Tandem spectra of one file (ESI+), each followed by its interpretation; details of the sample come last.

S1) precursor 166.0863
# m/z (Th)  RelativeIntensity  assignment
84.9587  12
102.9690  7
120.0803  100  C8H10N+ phenylalanine immonium
121.0827  11
143.9979  8
149.0668  6
166.0843  42  C9H12NO2+ precursor
-> Likely Phenylalanine, NC(Cc1ccccc1)C(=O)O (C9H11NO2, [M+H]+). A better scan would help confirm this. Confidence 0.86. Retention 0.5 min.
Structure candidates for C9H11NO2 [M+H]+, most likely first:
- Phenylalanine, NC(Cc1ccccc1)C(=O)O: 86%
- none of these: 14%

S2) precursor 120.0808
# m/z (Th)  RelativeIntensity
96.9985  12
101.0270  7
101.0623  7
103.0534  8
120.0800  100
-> Ion formula probably C8H10N+. Retention 0.5 min.

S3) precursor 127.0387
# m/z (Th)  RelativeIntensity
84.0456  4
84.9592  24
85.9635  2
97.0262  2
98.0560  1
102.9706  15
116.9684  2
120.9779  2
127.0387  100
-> Ion formula probably C6H7O3+. A better scan would help confirm this. Retention 0.6 min.

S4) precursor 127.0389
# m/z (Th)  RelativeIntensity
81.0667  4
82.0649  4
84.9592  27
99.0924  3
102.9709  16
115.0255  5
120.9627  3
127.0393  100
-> Likely inorganic or metal-containing ion. Confidence 0.80. Retention 0.9 min.

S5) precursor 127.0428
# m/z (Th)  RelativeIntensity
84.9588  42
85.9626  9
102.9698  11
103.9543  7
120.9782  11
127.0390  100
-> Likely inorganic or metal-containing ion. Confidence 0.80. Retention 1.6 min.

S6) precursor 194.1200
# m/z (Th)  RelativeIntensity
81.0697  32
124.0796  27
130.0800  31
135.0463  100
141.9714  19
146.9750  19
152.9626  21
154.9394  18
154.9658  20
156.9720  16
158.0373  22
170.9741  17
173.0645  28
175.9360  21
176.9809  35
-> Mass differences fit C3H9N to 135.0463. Formula: undetermined. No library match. Retention 1.6 min.

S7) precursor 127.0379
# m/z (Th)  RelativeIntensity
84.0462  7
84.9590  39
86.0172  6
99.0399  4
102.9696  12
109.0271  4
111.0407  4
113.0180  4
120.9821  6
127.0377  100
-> Likely inorganic or metal-containing ion. Confidence 0.80. Retention 1.7 min.

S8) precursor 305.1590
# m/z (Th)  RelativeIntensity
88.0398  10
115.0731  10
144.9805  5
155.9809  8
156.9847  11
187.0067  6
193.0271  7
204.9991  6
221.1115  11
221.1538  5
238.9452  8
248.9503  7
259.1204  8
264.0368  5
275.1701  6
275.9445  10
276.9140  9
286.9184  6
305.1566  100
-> Ion formula probably C12H26NaO7+. This ion alone may not settle the call. Retention 1.7 min.

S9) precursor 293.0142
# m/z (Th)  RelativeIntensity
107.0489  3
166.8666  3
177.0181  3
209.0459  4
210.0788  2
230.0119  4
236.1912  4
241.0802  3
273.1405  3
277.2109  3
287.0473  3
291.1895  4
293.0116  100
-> Ion formula probably C9H10N4NaO2S2+. A better scan would help confirm this. Retention 2.2 min.

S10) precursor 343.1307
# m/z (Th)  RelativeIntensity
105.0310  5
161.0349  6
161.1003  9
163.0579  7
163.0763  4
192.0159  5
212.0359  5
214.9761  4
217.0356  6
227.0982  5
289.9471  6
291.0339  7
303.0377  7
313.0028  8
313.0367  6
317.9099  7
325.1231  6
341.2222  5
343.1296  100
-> Ion formula probably C18H19N2O5+. A better scan would help confirm this. Retention 2.3 min.

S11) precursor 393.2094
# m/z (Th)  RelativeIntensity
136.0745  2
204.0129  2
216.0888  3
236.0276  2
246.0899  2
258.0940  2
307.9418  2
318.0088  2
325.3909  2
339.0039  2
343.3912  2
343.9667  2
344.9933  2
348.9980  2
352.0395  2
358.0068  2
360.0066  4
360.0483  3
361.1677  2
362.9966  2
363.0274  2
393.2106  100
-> The ion is C16H34NaO9+. This ion alone may not settle the call. Retention 2.3 min.

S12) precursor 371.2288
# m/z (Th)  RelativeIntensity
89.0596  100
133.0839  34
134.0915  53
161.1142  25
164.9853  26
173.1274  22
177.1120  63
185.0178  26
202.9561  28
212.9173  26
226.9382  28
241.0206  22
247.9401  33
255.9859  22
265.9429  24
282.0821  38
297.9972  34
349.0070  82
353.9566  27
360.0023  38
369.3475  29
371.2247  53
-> The ion is C16H35O9+. A better scan would help confirm this. Some main peaks are unassigned, so the spectrum may be mixed. Retention 2.3 min.

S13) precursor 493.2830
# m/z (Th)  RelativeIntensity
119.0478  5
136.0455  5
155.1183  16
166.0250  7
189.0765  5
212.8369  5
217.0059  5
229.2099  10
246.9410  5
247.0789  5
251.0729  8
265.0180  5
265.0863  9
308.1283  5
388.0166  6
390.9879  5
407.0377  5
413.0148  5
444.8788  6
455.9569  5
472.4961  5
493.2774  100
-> Ion formula probably C28H37N4O4+. A better scan would help confirm this. Retention 2.5 min.

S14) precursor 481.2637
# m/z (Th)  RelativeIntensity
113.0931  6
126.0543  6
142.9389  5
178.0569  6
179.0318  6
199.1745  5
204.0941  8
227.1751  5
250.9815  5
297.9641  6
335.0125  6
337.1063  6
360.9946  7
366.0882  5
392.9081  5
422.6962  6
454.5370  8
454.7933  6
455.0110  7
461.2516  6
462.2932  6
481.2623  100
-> Ion formula probably C20H42NaO11+. This ion alone may not settle the call. Retention 2.5 min.

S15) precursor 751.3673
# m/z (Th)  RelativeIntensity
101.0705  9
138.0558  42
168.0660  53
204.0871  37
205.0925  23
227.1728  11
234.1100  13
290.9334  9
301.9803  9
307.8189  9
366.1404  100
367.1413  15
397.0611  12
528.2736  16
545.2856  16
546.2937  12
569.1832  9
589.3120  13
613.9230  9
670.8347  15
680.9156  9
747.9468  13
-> Mass differences fit C6H10O5 to 589.3120. Low-mass fragments fit 138.0558 C7H8NO2+, 101.0705 C4H9N2O+. Formula: undetermined. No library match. Retention 2.6 min.

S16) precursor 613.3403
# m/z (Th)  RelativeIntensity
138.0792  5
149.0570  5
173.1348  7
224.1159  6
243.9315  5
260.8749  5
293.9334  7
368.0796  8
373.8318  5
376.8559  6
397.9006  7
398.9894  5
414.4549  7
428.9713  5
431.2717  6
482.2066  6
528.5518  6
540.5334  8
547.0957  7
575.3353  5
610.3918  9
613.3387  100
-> Ion formula probably C26H54NaO14+. This ion alone may not settle the call. Retention 2.8 min.

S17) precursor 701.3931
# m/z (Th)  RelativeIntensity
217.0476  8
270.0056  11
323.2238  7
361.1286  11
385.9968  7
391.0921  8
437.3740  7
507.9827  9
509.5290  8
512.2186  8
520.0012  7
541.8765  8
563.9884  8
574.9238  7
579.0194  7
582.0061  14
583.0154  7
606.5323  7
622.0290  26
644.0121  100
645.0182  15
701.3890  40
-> Ion formula probably C30H62NaO16+. This ion alone may not settle the call. Some main peaks are unassigned, so the spectrum may be mixed. Retention 3.0 min.

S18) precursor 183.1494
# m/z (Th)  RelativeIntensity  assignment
77.0037  6
84.9589  11
97.9675  10
117.9844  5
131.9727  4
137.0965  6  C9H13O+ loss of CH6N2
141.9591  17
155.0438  5
156.1377  100  C9H18NO+ loss of HCN
157.1414  6
159.9667  13
161.1013  5
161.9764  6
164.9863  5
176.9597  5
179.1150  10
180.0163  5
183.1491  57  C10H19N2O+ precursor
-> C10H19N2O+; most likely C10H18N2O as [M+H]+. No structure assigned. A better scan would help confirm this. Confidence 0.86. Retention 3.0 min.

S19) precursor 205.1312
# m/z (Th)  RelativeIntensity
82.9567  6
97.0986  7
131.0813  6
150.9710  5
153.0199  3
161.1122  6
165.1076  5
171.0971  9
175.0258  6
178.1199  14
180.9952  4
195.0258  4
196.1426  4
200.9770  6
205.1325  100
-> The ion is C10H18N2NaO+. A better scan would help confirm this. Retention 3.1 min.

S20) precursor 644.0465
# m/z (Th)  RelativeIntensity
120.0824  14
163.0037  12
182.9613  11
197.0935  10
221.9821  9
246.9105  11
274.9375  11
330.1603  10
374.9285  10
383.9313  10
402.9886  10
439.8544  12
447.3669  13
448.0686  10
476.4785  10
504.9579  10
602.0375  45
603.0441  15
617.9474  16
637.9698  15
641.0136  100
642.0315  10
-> Mass differences fit C2H2O to 602.0375. Formula: undetermined. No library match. Retention 3.2 min.

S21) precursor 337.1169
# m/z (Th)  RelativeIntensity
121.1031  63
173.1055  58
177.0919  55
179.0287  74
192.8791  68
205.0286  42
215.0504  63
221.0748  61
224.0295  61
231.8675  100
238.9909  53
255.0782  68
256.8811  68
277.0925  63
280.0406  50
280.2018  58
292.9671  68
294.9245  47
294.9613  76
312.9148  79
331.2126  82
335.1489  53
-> The ion is C17H18N2NaO4+. This ion alone may not settle the call. Retention 3.5 min.

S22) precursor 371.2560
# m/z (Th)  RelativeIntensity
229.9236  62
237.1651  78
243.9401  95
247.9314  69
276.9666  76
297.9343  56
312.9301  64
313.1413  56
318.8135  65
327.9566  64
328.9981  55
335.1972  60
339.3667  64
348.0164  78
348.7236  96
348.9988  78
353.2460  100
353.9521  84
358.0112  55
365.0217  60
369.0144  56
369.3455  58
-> Ion formula probably C24H35O3+. A better scan would help confirm this. Some main peaks are unassigned, so the spectrum may be mixed. Retention 3.6 min.

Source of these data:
Sample origin: Homo sapiens
MS platform: impact
Extract: ethanol-water (9:1)
Method: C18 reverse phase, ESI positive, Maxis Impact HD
Material: feces
Time: day 2
Clinical group: healthy
Title: Malawi Legume Study
Accession: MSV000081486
